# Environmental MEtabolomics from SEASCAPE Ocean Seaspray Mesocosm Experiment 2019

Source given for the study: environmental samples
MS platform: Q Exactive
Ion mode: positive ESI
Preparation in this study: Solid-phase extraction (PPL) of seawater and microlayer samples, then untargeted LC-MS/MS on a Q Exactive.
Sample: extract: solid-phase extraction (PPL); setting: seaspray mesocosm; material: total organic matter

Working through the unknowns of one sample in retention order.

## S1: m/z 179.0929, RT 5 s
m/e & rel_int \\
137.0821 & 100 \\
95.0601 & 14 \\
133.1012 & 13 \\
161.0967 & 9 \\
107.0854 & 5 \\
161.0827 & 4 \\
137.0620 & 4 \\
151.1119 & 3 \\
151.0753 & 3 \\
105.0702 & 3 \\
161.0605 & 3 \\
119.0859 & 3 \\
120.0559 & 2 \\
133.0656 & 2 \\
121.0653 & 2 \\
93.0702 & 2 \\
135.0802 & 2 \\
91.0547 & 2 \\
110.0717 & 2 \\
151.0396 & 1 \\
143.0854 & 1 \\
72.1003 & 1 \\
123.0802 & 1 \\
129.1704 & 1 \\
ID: Tentative composition C8H11N4O+. (p = 0.82).
Fragment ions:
  161.0827 C8H9N4+ (H2O lost)
  137.0821 C6H9N4+ (C2H2O lost)
  95.0601 C5H7N2+ (C3H4N2O lost)

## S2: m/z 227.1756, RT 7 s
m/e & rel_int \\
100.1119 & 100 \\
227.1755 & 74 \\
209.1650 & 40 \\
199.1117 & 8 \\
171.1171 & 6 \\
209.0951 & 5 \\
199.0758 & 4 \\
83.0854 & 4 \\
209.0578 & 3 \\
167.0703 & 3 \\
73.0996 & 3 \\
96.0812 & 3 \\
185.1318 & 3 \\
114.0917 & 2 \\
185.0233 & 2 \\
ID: Likely formula C12H22N2O2 ([M+H]+, ion C12H23N2O2+). (p = 0.83).
Fragment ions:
  227.1755 C12H23N2O2+ (precursor)
  209.1650 C12H21N2O+ (H2O lost)
  100.1119 C6H14N+ (C6H9NO2 lost)

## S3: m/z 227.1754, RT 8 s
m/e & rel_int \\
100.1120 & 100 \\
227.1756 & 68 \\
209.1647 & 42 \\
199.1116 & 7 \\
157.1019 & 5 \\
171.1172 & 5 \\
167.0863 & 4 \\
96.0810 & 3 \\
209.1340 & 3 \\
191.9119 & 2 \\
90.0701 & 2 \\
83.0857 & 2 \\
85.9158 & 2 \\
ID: Likely formula C12H22N2O2 ([M+H]+, ion C12H23N2O2+). (p = 0.82).
Structure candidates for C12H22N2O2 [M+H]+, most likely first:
  1,8-diazacyclotetradecane-2,7-dione, O=C1CCCCC(=O)NCCCCCCN1, p=0.44
  none of these, p=0.56
Fragment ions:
  227.1756 C12H23N2O2+ (precursor)
  209.1647 C12H21N2O+ (H2O lost)
  100.1120 C6H14N+ (C6H9NO2 lost)

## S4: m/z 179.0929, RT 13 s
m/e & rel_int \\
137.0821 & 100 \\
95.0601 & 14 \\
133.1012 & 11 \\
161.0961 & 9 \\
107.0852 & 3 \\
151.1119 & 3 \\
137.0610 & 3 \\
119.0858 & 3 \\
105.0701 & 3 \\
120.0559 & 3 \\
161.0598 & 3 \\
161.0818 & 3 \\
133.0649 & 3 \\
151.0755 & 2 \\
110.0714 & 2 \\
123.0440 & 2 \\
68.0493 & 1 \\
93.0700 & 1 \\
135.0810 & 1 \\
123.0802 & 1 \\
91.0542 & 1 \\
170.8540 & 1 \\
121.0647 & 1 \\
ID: Tentative composition C8H11N4O+. (p = 0.82).
Fragment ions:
  137.0821 C6H9N4+ (C2H2O lost)
  95.0601 C5H7N2+ (C3H4N2O lost)

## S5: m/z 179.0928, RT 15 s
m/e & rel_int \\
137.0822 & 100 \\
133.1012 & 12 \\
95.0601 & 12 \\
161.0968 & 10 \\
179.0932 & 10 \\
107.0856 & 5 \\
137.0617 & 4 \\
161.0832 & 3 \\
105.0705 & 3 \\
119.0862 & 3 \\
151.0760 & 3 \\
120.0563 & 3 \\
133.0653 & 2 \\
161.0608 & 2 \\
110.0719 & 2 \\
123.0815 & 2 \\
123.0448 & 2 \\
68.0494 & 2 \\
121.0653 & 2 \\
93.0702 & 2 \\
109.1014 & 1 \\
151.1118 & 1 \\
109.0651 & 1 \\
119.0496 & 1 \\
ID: Tentative composition C8H11N4O+. (p = 0.82).
Fragment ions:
  179.0932 C8H11N4O+ (precursor)
  137.0822 C6H9N4+ (C2H2O lost)
  95.0601 C5H7N2+ (C3H4N2O lost)

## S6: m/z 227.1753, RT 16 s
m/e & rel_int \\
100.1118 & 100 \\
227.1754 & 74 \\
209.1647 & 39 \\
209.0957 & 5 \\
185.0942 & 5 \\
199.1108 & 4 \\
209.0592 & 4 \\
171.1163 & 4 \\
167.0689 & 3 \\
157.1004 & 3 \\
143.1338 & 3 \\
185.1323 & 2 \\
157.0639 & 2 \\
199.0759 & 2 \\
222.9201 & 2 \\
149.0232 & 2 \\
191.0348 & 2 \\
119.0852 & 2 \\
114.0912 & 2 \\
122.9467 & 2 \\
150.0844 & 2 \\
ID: Tentatively 1,8-diazacyclotetradecane-2,7-dione, O=C1CCCCC(=O)NCCCCCCN1 (C12H22N2O2, [M+H]+). This scan alone may not settle the call. (p = 0.59).
Structure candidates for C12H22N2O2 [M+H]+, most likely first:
  1,8-diazacyclotetradecane-2,7-dione, O=C1CCCCC(=O)NCCCCCCN1, p=0.59
  none of these, p=0.41
Fragment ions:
  227.1754 C12H23N2O2+ (precursor)
  209.1647 C12H21N2O+ (H2O lost)
  100.1118 C6H14N+ (C6H9NO2 lost)

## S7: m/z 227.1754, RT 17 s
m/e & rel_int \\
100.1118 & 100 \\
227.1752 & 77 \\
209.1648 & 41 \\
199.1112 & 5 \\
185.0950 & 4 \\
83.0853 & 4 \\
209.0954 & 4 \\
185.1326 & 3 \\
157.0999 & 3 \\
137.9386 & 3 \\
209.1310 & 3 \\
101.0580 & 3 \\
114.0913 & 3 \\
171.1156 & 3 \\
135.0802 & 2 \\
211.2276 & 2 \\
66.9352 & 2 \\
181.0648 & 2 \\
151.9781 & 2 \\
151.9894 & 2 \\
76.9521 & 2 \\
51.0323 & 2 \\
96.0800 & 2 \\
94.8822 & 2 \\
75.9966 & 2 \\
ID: Likely formula C12H22N2O2 ([M+H]+, ion C12H23N2O2+). This scan alone may not settle the call. (p = 0.78).
Fragment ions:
  227.1752 C12H23N2O2+ (precursor)
  209.1648 C12H21N2O+ (H2O lost)
  100.1118 C6H14N+ (C6H9NO2 lost)

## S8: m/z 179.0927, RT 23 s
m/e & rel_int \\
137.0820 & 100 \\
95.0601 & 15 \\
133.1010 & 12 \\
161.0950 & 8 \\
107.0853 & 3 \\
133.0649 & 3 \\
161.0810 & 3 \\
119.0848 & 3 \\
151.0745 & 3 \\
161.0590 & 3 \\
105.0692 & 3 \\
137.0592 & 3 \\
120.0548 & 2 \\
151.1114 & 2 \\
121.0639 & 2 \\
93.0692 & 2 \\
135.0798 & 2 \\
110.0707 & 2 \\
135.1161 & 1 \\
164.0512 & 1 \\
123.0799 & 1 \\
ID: Tentative composition C8H11N4O+. (p = 0.82).
Fragment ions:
  137.0820 C6H9N4+ (C2H2O lost)
  95.0601 C5H7N2+ (C3H4N2O lost)

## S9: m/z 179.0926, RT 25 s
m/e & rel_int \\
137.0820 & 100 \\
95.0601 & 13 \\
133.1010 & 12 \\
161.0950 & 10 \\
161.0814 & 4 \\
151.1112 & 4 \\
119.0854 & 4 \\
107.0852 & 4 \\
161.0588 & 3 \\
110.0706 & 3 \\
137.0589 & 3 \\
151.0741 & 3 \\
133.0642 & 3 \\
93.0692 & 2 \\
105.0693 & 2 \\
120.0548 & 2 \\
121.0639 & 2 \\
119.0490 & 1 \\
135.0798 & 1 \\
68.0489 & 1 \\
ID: Tentative composition C8H11N4O+. (p = 0.82).
Fragment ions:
  161.0814 C8H9N4+ (H2O lost)
  137.0820 C6H9N4+ (C2H2O lost)
  95.0601 C5H7N2+ (C3H4N2O lost)

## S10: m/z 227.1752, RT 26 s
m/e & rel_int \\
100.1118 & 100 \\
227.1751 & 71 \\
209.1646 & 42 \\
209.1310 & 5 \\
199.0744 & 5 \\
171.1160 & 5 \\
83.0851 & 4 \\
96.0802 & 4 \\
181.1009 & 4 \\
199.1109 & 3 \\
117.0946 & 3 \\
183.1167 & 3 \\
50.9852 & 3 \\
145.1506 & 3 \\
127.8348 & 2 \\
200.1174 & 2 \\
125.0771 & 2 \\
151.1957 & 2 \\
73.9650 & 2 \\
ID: Likely formula C12H22N2O2 ([M+H]+, ion C12H23N2O2+). This scan alone may not settle the call. (p = 0.78).
Fragment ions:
  227.1751 C12H23N2O2+ (precursor)
  209.1646 C12H21N2O+ (H2O lost)
  100.1118 C6H14N+ (C6H9NO2 lost)
  83.0851 C6H11+ (C6H12N2O2 lost)

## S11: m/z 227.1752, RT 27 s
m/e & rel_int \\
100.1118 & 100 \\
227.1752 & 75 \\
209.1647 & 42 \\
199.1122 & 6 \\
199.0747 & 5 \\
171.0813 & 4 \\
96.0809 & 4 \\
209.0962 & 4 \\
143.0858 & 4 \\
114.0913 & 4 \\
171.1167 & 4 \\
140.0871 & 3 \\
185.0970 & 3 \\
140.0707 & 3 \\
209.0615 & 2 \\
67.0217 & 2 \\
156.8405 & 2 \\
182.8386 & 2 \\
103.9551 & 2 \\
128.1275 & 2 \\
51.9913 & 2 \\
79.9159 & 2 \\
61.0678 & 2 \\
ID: Tentatively 1,8-diazacyclotetradecane-2,7-dione, O=C1CCCCC(=O)NCCCCCCN1 (C12H22N2O2, [M+H]+). This scan alone may not settle the call. (p = 0.59).
Structure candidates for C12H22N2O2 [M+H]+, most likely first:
  1,8-diazacyclotetradecane-2,7-dione, O=C1CCCCC(=O)NCCCCCCN1, p=0.59
  none of these, p=0.41
Fragment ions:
  227.1752 C12H23N2O2+ (precursor)
  209.1647 C12H21N2O+ (H2O lost)
  100.1118 C6H14N+ (C6H9NO2 lost)
  96.0809 C6H10N+ (C6H13NO2 lost)

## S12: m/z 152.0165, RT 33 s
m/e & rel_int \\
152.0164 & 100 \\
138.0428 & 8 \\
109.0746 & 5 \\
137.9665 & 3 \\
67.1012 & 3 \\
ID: Tentative composition C7H6NOS+.

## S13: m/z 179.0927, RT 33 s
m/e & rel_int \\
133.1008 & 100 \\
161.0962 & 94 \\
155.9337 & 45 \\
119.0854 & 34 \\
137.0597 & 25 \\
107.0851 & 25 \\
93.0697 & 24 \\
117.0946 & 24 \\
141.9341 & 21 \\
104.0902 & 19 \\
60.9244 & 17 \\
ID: By mass alone: 137.0597 C8H9O2+, 133.1008 C10H13+, 119.0854 C9H11+, 107.0851 C8H11+.

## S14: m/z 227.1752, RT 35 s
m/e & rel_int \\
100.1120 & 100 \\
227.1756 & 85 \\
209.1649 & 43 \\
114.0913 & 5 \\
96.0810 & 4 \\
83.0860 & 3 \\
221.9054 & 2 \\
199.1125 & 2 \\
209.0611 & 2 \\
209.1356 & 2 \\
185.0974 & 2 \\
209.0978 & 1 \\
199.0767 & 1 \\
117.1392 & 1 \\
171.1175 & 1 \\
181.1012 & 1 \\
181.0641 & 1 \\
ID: Likely formula C12H22N2O2 ([M+H]+, ion C12H23N2O2+). (p = 0.83).
Structure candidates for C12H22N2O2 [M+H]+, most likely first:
  1,8-diazacyclotetradecane-2,7-dione, O=C1CCCCC(=O)NCCCCCCN1, p=0.45
  none of these, p=0.55
Fragment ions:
  227.1756 C12H23N2O2+ (precursor)
  209.1649 C12H21N2O+ (H2O lost)
  114.0913 C6H12NO+ (C6H11NO lost)
  100.1120 C6H14N+ (C6H9NO2 lost)
  96.0810 C6H10N+ (C6H13NO2 lost)

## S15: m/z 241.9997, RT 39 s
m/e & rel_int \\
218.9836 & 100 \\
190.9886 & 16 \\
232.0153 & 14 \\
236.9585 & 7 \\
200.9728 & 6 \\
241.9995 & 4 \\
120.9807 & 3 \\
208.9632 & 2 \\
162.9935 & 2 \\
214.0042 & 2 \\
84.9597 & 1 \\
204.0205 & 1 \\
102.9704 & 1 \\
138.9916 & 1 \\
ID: Reads as inorganic or metal-containing ion. (p = 0.80)

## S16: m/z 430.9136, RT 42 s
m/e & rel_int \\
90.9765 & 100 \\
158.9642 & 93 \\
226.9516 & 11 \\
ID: Probably not a sample metabolite as such: salt cluster ion, C6H6O12Na7+. (p = 0.84)

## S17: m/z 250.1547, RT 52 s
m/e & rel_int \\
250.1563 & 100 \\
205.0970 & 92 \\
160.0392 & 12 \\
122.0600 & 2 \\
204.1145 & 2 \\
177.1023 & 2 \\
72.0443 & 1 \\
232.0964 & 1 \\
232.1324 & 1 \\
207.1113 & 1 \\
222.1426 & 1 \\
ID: Tentative composition C13H20N3O2+. (p = 0.64).
Fragment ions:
  250.1563 C13H20N3O2+ (precursor)
  205.0970 C11H13N2O2+ (C2H7N lost)

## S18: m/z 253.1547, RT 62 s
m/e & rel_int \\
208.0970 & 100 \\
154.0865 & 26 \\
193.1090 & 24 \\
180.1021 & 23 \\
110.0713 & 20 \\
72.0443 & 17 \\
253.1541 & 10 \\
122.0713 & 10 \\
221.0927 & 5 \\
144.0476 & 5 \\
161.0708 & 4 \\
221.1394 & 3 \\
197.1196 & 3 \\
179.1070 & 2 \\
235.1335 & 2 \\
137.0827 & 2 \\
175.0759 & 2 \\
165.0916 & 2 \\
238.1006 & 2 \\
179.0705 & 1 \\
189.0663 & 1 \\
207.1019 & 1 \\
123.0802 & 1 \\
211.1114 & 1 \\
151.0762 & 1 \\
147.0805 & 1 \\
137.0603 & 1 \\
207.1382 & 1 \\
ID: Likely formula C13H20N2O3 ([M+H]+, ion C13H21N2O3+). (p = 0.72).
Structure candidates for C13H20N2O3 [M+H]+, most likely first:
  COc1ccc(OC(=O)N(C)C)c(CN(C)C)c1, p=0.06
  COc1ccc(CN(C)C)c(OC(=O)N(C)C)c1, p=0.04
  none of these, p=0.90
Fragment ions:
  253.1541 C13H21N2O3+ (precursor)
  208.0970 C11H14NO3+ (C2H7N lost)
  193.1090 C11H15NO2+•
  180.1021 C10H14NO2+ (C3H7NO lost)
  154.0865 C8H12NO2+ (C5H9NO lost)
  72.0443 C3H6NO+ (C10H15NO2 lost)

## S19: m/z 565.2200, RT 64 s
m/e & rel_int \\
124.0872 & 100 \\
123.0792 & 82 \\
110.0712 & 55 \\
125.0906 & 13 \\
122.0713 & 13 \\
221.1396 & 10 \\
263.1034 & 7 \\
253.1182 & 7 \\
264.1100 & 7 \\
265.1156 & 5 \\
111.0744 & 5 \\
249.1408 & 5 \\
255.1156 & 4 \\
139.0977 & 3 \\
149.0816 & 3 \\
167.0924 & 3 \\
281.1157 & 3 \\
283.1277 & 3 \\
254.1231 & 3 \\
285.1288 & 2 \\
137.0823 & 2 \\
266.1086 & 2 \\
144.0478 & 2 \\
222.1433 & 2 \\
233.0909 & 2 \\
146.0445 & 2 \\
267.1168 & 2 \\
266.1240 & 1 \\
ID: By mass alone: 124.0872 C6H10N3+, 122.0713 C6H8N3+, 110.0712 C5H8N3+. Commonly read as 110.0712 (histidine immonium), though other structures fit.
